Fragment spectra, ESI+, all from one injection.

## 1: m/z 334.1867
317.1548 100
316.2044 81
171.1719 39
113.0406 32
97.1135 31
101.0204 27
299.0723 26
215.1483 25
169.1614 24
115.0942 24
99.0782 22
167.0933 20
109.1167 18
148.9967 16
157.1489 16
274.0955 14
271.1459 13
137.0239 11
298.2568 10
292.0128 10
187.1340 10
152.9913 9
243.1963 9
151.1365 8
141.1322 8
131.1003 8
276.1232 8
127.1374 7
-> Tentative composition C15H28NO7+. This scan alone may not settle the call. tR 426 s.

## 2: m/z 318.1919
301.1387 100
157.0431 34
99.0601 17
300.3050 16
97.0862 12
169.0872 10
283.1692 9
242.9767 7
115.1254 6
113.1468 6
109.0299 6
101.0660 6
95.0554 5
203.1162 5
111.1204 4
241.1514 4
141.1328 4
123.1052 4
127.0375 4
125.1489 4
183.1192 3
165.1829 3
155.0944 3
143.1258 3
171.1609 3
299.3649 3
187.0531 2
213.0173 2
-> The ion is C15H28NO6+. This scan alone may not settle the call. Much of the strong signal is not assigned to this ion. tR 429 s.

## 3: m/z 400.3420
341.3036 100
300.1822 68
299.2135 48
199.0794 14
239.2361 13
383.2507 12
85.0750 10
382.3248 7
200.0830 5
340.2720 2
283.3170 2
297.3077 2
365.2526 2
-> The ion is C23H46NO4+. tR 438 s.

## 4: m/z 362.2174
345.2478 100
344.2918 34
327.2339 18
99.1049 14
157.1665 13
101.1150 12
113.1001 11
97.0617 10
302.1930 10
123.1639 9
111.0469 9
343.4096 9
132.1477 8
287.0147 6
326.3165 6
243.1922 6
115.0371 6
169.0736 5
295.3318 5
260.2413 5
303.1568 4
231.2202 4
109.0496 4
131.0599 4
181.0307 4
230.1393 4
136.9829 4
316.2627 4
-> The ion is C17H32NO7+. This scan alone may not settle the call. tR 447 s.

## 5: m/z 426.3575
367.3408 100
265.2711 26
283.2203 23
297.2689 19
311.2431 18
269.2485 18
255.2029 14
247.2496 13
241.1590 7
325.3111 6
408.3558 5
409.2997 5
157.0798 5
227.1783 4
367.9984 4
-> Tentative composition C25H48NO4+. This scan alone may not settle the call. tR 449 s.

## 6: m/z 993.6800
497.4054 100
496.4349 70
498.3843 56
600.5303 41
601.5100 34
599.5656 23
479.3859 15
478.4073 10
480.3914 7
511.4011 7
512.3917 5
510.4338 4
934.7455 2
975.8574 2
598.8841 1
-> Tentative composition C48H101N2O14P2+. What was isolated is the M+2 isotope of that ion. (p = 0.83). tR 455 s.

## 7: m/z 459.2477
459.2490 100 C21H41NaO7P+ (precursor)
146.9820 24 C2H5NaO4P+
313.2743 19 C19H37O3+
415.2227 3
176.9930 1
335.2549 1
-> Tentatively C=COP(=O)(O)OCC(O)COC(=O)CCCCCCCCCCCCCCC or a related isomer (C21H41O7P, [M+Na]+). Class: Glycerophospholipids. (p = 0.51). tR 457 s.
Chance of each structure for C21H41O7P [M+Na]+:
  C=COP(=O)(O)OCC(O)COC(=O)CCCCCCCCCCCCCCC: 0.25
  CCCCCCCCCCCCCCCC(=O)OCC(O)COP1(=O)OCCO1 (in silico): 0.10
  other: 0.65

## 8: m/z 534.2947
104.1069 100 C5H14NO+
475.2223 36 C21H41KO7P+
534.2940 10 C24H50KNO7P+ (precursor)
419.1871 3
478.2614 2
162.9556 2
431.1864 2
184.0736 1
198.0891 1
-> A weak lead: LPC 16:0, C24H50NO7P, [M+K]+. (p = 0.51). tR 458 s.

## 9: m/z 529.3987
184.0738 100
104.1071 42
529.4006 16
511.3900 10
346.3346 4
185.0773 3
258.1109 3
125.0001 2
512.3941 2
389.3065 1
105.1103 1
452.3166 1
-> Precursor loses H2O to 511.3900. Low-mass fragments fit 104.1071 C5H14NO+. Possible markers: 104.1071 (choline). Candidate ion formulas, none certain: C25H58N2O7P+, score 0.46. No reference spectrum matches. tR 460 s.

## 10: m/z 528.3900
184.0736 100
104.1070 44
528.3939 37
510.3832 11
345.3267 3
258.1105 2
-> Low-mass fragments fit 104.1070 C5H14NO+. Possible markers: 104.1070 (choline). No formula scored well. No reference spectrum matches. tR 464 s.

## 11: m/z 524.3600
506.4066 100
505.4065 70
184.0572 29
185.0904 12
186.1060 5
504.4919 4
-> Tentative composition C26H53NO7P+. What was isolated is the M+2 isotope of that ion. tR 467 s.

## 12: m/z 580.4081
184.0736 100 C5H15NO4P+
355.2157 55
104.1070 20 C5H14NO+
356.2194 16
115.0756 10 C6H11O2+
99.0436 10 C5H7O2+
97.0642 9 C6H9O+
147.1169 8 C11H15+
95.0853 7 C7H11+
113.0600 7 C6H9O2+
524.2435 6
122.0810 6 C4H12NO3+
121.1015 5 C9H13+
185.0776 5
311.2991 5
564.0151 4
101.0591 4 C5H9O2+
439.2890 4
492.3296 4
553.2579 4
124.1197 4
359.7498 4
341.0990 4
366.2827 4
253.2018 4
125.9506 3
186.9467 3
378.0098 3
-> Tentative composition C28H59N3O7P+. This scan alone may not settle the call. (p = 0.72). tR 471 s.

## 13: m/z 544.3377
485.2991 100 C24H47NaO6P+
527.2936 4
526.4113 2
509.2437 1
-> Tentative composition C26H52NNaO7P+. (p = 0.51). tR 475 s.

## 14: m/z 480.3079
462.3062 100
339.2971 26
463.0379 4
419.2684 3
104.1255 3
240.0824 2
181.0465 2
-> Tentative composition C23H47NO7P+. This scan alone may not settle the call. Much of the strong signal is not assigned to this ion. tR 479 s.

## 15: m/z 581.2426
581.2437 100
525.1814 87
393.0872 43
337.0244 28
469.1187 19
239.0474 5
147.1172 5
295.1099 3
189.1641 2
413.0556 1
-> Precursor loses C4H8 to 525.1814. Low-mass fragments fit 147.1172 C11H15+. Candidate ion formulas, none certain: C29H43O8P2+, score 0.19. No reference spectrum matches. tR 481 s.

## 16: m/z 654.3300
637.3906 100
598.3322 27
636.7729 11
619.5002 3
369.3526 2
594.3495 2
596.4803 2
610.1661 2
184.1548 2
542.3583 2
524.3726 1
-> Tentative composition C33H54NO8P2+. This scan alone may not settle the call. Much of the strong signal is not assigned to this ion. tR 486 s.

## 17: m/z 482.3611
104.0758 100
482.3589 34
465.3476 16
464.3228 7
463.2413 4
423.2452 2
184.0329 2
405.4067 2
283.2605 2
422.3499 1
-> The ion is C24H53NO6P+. Class: Glycerophospholipids. This scan alone may not settle the call. (p = 0.95). tR 494 s.

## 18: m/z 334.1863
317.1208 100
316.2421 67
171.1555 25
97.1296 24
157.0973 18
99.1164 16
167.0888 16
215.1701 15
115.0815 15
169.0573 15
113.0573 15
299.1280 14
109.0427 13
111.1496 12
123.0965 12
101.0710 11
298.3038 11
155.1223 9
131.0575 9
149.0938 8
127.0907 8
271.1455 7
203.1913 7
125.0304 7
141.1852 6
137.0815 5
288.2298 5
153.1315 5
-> Low-mass fragments fit 157.0973 C7H13N2O2+, 101.0710 C4H9N2O+, 99.1164 C7H15+. No formula scored well. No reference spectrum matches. tR 499 s.

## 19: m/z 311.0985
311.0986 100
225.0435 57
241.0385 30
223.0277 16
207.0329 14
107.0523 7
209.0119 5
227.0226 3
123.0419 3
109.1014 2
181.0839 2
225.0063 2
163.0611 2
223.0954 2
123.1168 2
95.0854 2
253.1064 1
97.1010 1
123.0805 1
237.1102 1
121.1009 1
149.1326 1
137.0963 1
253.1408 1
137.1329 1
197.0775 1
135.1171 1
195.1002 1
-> Reads as siloxane background ion. (p = 0.95). tR 504 s.

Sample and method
Source: Homo sapiens
Instrument: LTQ Velos ETD
This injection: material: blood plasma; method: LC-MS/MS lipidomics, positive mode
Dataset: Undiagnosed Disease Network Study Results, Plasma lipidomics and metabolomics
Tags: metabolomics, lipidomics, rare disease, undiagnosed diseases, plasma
